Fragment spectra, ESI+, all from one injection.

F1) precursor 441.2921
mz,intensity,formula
117.090,346,C6H13O2+
118.095,179,
123.118,104,C9H15+
137.104,108,
151.096,654,C6H15O4+
157.099,142,C12H13+
159.119,179,C9H19S+
173.152,133,C10H21O2+
175.132,433,C9H19O3+
201.174,162,
233.174,112,C12H25O4+
361.330,999,C21H45O4+
362.332,291,
439.338,117,
-> Likely formula C21H44O7S ([M+H]+, ion C21H45O7S+). This scan alone may not settle the call. (p = 0.74). RT = 471 s.
Ranked candidates for C21H44O7S [M+H]+: 2-[2-(2-pentadecoxyethoxy)ethoxy]ethyl hydrogen sulfate, CCCCCCCCCCCCCCCOCCOCCOCCOS(=O)(=O)O 0.44; something else 0.56

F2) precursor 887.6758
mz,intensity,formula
115.074,112,C6H11O2+
115.110,345,C7H15O+
117.093,75,
173.152,999,C10H21O2+
174.153,191,
175.130,143,
231.196,529,C13H27O3+
232.197,228,
233.175,171,C12H25O4+
289.237,334,C16H33O4+
290.234,108,
347.227,81,
483.348,75,
485.253,86,
-> Tentative composition C46H95O15+. Class: Organooxygen compounds. (p = 0.73). RT = 470 s.
Ranked candidates for C46H94O15 [M+H]+: CCCCOCC(C)OCC(C)OCC(C)OCC(C)OCC(C)OCC(C)OCC(C)OCC(C)OCC(C)OCC(C)OCC(C)OCC(C)OCC(C)OCC(C)O 0.32; CCCCOC(C)COC(C)COC(C)COC(C)COC(C)COC(C)COC(C)COC(C)COC(C)COC(C)COC(C)COC(C)COC(C)COC(C)CO 0.27; something else 0.41

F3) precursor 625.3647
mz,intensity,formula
102.067,50,
283.272,31,
311.288,32,
499.858,33,
540.446,34,
545.401,999,C28H58NaO8+
546.405,382,
547.409,138,
-> Likely formula C28H58O11S ([M+Na]+, ion C28H58NaO11S+). (p = 0.79). RT = 452 s.
Ranked candidates for C28H58O11S [M+Na]+: CCCCCCCCCCCCCCOCCOCCOCCOCCOCCOCCOCCOS(=O)(=O)O 0.51; something else 0.49

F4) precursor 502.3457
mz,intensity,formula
89.061,39,
109.106,30,
177.114,53,
195.122,70,C8H19O5+
199.132,43,C11H19O3+
311.294,64,C20H39O2+
312.289,45,
405.356,999,C23H49O5+
405.409,38,
406.359,232,
422.378,38,
427.340,38,
471.384,31,
500.376,40,
-> Tentative composition C23H52NO8S+. (p = 0.67). RT = 480 s.
Ranked candidates for C23H48O8S [M+NH4]+: CCCCCCCCCCCCCCCOCCOCCOCCOCCOS(=O)(=O)O 0.53; something else 0.47

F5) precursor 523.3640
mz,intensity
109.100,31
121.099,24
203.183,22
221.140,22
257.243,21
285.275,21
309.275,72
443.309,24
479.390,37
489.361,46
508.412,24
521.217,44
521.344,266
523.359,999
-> Composition C28H52NaO7+; not identified further. This ion alone may not settle the call. RT = 466 s

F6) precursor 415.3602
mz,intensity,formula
109.102,74,C8H13+
131.084,63,C10H11+
145.098,57,
147.080,60,C10H11O+
148.113,57,
182.109,74,
185.129,69,
269.865,69,
323.290,77,C21H39O2+
324.301,69,
350.293,63,
400.353,63,
413.266,83,
415.354,999,C28H47O2+ precursor
-> Tentative composition C28H47O2+. This scan alone may not settle the call. (p = 0.75). RT = 502 s.
Ranked candidates for C28H46O2 [M+H]+: zymosterol intermediate 1a, CC(C)=CCCC(C)C1CCC2C3=C(CCC21C)C1(C)CCC(O)C(CO)C1CC3 0.15; 24-methylenecholest-4-ene-3beta,6beta-diol, C=C(CCC(C)C1CCC2C3CC(O)C4=CC(O)CCC4(C)C3CCC12C)C(C)C 0.04; something else 0.81

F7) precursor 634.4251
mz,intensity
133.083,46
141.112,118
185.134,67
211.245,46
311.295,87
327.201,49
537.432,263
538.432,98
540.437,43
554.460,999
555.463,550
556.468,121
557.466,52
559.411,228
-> Tentative composition C29H64NO11S+. This scan alone may not settle the call. RT = 491 s

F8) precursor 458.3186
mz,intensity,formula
124.986,46,
133.088,51,
151.096,275,C6H15O4+
155.111,36,
212.139,37,
299.255,41,C18H35O3+
299.302,31,
310.264,33,
313.272,80,C19H37O3+
361.329,999,C21H45O4+
362.332,121,
363.343,46,
425.327,68,
425.382,32,
-> [M+NH4]+ of C21H44O7S; a weak lead is 2-[2-(2-pentadecoxyethoxy)ethoxy]ethyl hydrogen sulfate, CCCCCCCCCCCCCCCOCCOCCOCCOS(=O)(=O)O or something close to it. This scan alone may not settle the call. (p = 0.51). RT = 469 s.
Ranked candidates for C21H44O7S [M+NH4]+: 2-[2-(2-pentadecoxyethoxy)ethoxy]ethyl hydrogen sulfate, CCCCCCCCCCCCCCCOCCOCCOCCOS(=O)(=O)O 0.51; something else 0.49

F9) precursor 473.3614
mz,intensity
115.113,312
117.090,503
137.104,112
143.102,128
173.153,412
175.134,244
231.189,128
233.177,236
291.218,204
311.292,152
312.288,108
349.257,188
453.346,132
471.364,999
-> Tentative composition C30H49O4+. This scan alone may not settle the call. RT = 482 s

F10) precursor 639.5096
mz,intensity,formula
117.090,215,C6H13O2+
133.085,854,
177.111,550,
221.138,664,
265.163,469,C12H25O6+
269.282,251,C18H37O+
309.185,223,
313.311,413,C20H41O2+
314.312,165,
353.211,159,C16H33O8+
357.337,301,C22H45O3+
415.254,631,C18H39O10+
595.471,296,C32H67O9+
639.502,999,C34H71O10+ precursor
-> Tentative composition C34H71O10+. This scan alone may not settle the call. (p = 0.59). RT = 475 s.
Ranked candidates for C34H70O10 [M+H]+: CCCCCCCCCCCCCCCCOCCOCCOCCOCCOCCOCCOCCOCCOCCO 0.17; CC(C)(C)OCCCCCCCCCCCCCCOCCOCCOCCOCCOCCOCCOCCOCCO 0.03; something else 0.80

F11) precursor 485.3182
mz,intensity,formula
95.086,77,C7H11+
116.084,93,
133.085,138,C6H13O3+
139.111,83,C9H15O+
177.110,189,C8H17O4+
195.122,420,C8H19O5+
285.162,83,
299.289,106,C19H39O2+
311.294,112,C20H39O2+
361.336,80,
405.357,999,C23H49O5+
406.358,301,
441.213,80,
485.322,93,
-> Likely formula C23H48O8S ([M+H]+, ion C23H49O8S+). This scan alone may not settle the call. (p = 0.80). RT = 478 s.
Ranked candidates for C23H48O8S [M+H]+: CCCCCCCCCCCCCCCOCCOCCOCCOCCOS(=O)(=O)O 0.37; something else 0.63

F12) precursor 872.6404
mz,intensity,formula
121.100,91,C9H13+
133.085,76,
135.118,76,
227.164,82,C13H23O3+
309.278,999,C20H37O2+
310.281,238,
311.293,156,C20H39O2+
735.386,91,
856.618,141,
868.472,109,
868.531,85,
869.480,141,
870.489,82,
872.632,858,C48H91NO10P+ precursor
-> Tentative composition C48H91NO10P+. RT = 456 s

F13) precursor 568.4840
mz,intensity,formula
133.085,113,
177.111,105,
221.133,49,
225.258,40,
311.292,49,C20H39O2+
313.309,82,
327.201,133,C14H31O8+
328.204,72,
357.337,68,
358.339,49,
551.452,999,C30H63O8+
552.454,335,
553.459,55,
568.477,808,C30H66NO8+ precursor
-> [M+NH4]+ of C30H62O8; a weak lead is CCCCCCCCCCCCCCCCOCCOCCOCCOCCOCCOCCOCCO or something close to it. (p = 0.50). RT = 476 s.
Ranked candidates for C30H62O8 [M+NH4]+: CCCCCCCCCCCCCCCCOCCOCCOCCOCCOCCOCCOCCO 0.50; CCCCCCCCC(CCCCCC)COCCOCCOCCOCCOCCOCCOCCO 0.04; something else 0.46

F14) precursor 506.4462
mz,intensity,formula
111.116,43,C8H15+
133.085,158,
177.110,68,
214.152,50,
231.191,43,
239.147,342,C10H23O6+
339.320,44,
427.338,43,
489.413,999,C28H57O6+
490.414,289,
491.424,53,
493.403,63,
504.325,41,
506.439,165,C28H60NO6+ precursor
-> [M+NH4]+ of C28H56O6; a weak lead is CCCCCCCCC=CCCCCCCCCOCCOCCOCCOCCOCCO or something close to it. (p = 0.57). RT = 486 s.
Ranked candidates for C28H56O6 [M+NH4]+: CCCCCCCCC=CCCCCCCCCOCCOCCOCCOCCOCCO 0.57; something else 0.43

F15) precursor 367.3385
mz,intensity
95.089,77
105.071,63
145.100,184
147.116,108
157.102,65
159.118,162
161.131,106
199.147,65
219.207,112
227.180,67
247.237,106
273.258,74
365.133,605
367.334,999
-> Tentative composition C27H43+. This scan alone may not settle the call. RT = 477 s

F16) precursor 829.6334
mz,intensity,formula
115.111,512,C7H15O+
117.089,132,C6H13O2+
159.140,161,
173.153,999,C10H21O2+
174.154,318,
175.131,171,C9H19O3+
231.193,687,C13H27O3+
232.196,105,
233.177,109,
289.232,120,C16H33O4+
291.218,126,C15H31O5+
347.278,157,C19H39O5+
405.319,109,C22H45O6+
829.629,124,C43H89O14+ precursor
-> Likely formula C43H88O14 ([M+H]+, ion C43H89O14+). (p = 0.89). RT = 461 s.
Ranked candidates for C43H88O14 [M+H]+: CCCCOC(C)COC(C)COC(C)COC(C)COC(C)COC(C)COC(C)COC(C)COC(C)COC(C)COC(C)COC(C)COC(C)CO 0.18; CCCCOCC(C)OCC(C)OCC(C)OCC(C)OCC(C)OCC(C)OCC(C)OCC(C)OCC(C)OCC(C)OCC(C)OCC(C)OCC(C)O (in silico) 0.08; CCCCOCCCOCCCOCCCOCCCOCCCOCCCOCCCOCCCOCCCOCCCOCCCOCCCOCCCO 0.05; something else 0.69

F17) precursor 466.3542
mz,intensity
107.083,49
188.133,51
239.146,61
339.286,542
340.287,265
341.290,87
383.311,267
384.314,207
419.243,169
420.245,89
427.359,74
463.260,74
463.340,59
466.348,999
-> Tentative composition C25H49NNaO5+. This ion alone may not settle the call. RT = 458 s

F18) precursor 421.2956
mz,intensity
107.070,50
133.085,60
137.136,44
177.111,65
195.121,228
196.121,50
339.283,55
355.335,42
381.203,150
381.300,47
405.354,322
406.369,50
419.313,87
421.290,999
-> Tentative composition C23H42NaO5+. This ion alone may not settle the call. RT = 465 s

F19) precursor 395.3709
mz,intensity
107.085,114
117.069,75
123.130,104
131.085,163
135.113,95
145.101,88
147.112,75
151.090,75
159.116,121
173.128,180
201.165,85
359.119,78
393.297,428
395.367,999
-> Tentative composition C29H47+. This scan alone may not settle the call. RT = 505 s

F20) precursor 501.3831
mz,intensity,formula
109.104,146,
157.118,245,
171.100,109,C9H15O3+
195.121,195,C8H19O5+
227.126,596,C12H19O4+
245.137,791,C12H21O5+
246.139,139,
313.272,999,C19H37O3+
314.280,119,
405.352,225,C23H49O5+
406.361,112,
483.368,585,C28H51O6+
484.367,142,
498.362,205,
-> Tentative composition C28H53O7+. This ion alone may not settle the call. (p = 0.85). RT = 468 s

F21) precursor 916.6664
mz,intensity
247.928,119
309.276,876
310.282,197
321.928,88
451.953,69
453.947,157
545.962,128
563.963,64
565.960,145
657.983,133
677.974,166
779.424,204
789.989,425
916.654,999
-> Tentative composition C50H95NO11P+. This ion alone may not settle the call. RT = 455 s

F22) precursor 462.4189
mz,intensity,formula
133.086,128,
151.096,78,C6H15O4+
153.164,41,C11H21+
177.110,124,
195.122,570,C8H19O5+
196.130,76,C11H18NO2+
255.206,41,
339.325,55,
340.324,42,
423.323,69,
445.386,999,C26H53O5+
446.390,330,
447.398,46,
459.339,66,
-> [M+NH4]+ of C26H52O5; a weak lead is 2-[2-[2-(2-octadec-9-enoxyethoxy)ethoxy]ethoxy]ethanol, CCCCCCCCC=CCCCCCCCCOCCOCCOCCOCCO or something close to it. Class: Organooxygen compounds. (p = 0.63). RT = 488 s.
Ranked candidates for C26H52O5 [M+NH4]+: 2-[2-[2-(2-octadec-9-enoxyethoxy)ethoxy]ethoxy]ethanol, CCCCCCCCC=CCCCCCCCCOCCOCCOCCOCCO 0.63; something else 0.37

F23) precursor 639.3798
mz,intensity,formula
133.086,40,
173.149,38,
502.827,41,
503.310,44,
515.392,42,C27H56NaO7+
554.463,53,
559.418,999,C29H60NaO8+
560.419,390,
561.421,96,
628.942,62,
629.458,63,
631.936,36,
637.469,48,
-> Likely formula C29H60O11S ([M+Na]+, ion C29H60NaO11S+). (p = 0.84). RT = 492 s.
Ranked candidates for C29H60O11S [M+Na]+: CCCCCCCCCCCCCCCOCCOCCOCCOCCOCCOCCOCCOS(=O)(=O)O (in silico) 0.20; something else 0.80

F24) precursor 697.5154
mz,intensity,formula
133.086,98,C6H13O3+
166.090,79,
177.109,136,C8H17O4+
215.182,85,
221.134,133,
283.262,999,C18H35O2+
284.267,262,
285.263,111,
311.293,225,C20H39O2+
377.211,85,
693.372,133,
694.373,120,
694.532,98,
695.374,107,
-> [M+H]+ of C36H72O12; a weak lead is CCCCCCCCCCCCCCCC(=O)OCCOCCOCCOCCOCCOCCOCCOCCOCCOCCO or something close to it. This scan alone may not settle the call. (p = 0.51). RT = 453 s.
Ranked candidates for C36H72O12 [M+H]+: CCCCCCCCCCCCCCCC(=O)OCCOCCOCCOCCOCCOCCOCCOCCOCCOCCO 0.51; something else 0.49

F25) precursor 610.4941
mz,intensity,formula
96.091,32,
133.085,51,
177.108,78,
221.140,40,
311.293,999,C20H39O2+
312.295,235,
313.303,79,
353.224,30,
593.460,213,C32H65O9+
594.464,75,
595.462,69,
610.488,394,C32H68NO9+ precursor
-> [M+NH4]+ of C32H64O9; a weak lead is CCCCCCCCCCCCCCCCCC(=O)OCCOCCOCCOCCOCCOCCOCCO or something close to it. (p = 0.54). RT = 492 s.
Ranked candidates for C32H64O9 [M+NH4]+: CCCCCCCCCCCCCCCCCC(=O)OCCOCCOCCOCCOCCOCCOCCO 0.54; something else 0.46

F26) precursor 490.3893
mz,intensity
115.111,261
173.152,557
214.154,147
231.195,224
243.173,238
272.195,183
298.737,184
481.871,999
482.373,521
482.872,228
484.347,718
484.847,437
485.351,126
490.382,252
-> Tentative composition C30H52NO4+. This scan alone may not settle the call. Much of the strong signal is not assigned to this ion. RT = 483 s

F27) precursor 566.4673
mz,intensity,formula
115.111,61,C7H15O+
139.076,47,C8H11O2+
153.132,49,
200.863,53,
311.292,999,C20H39O2+
312.295,302,
313.297,67,
335.779,47,
530.864,51,
549.435,224,C30H61O8+
550.437,112,
551.444,53,
564.422,57,
566.460,204,C30H64NO8+ precursor
-> [M+NH4]+ of C30H60O8; a weak lead is CCCCCCCCCCCCCCCCCC(=O)OCCOCCOCCOCCOCCOCCO or something close to it. This scan alone may not settle the call. (p = 0.60). RT = 493 s.
Ranked candidates for C30H60O8 [M+NH4]+: CCCCCCCCCCCCCCCCCC(=O)OCCOCCOCCOCCOCCOCCO 0.60; something else 0.40

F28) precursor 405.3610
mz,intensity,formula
111.115,86,C8H15+
133.084,467,
143.076,96,
165.018,89,
170.106,86,
177.112,153,
195.121,999,C8H19O5+
196.123,143,
299.292,96,C19H39O2+
310.887,82,
360.182,82,
361.333,146,C21H45O4+
385.340,86,
405.357,835,C23H49O5+ precursor
-> Tentative composition C23H49O5+. (p = 0.58). RT = 463 s.
Ranked candidates for C23H48O5 [M+H]+: 2-[2-[2-(2-pentadecoxyethoxy)ethoxy]ethoxy]ethanol, CCCCCCCCCCCCCCCOCCOCCOCCOCCO 0.29; something else 0.71

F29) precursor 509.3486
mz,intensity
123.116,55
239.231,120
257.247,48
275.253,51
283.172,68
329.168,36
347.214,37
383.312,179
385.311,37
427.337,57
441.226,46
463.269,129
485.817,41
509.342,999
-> Tentative composition C27H50NaO7+. This ion alone may not settle the call. RT = 458 s

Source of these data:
Organism: Homo sapiens
Acquired on: maXis
Sample metadata: material: skin swab
Title: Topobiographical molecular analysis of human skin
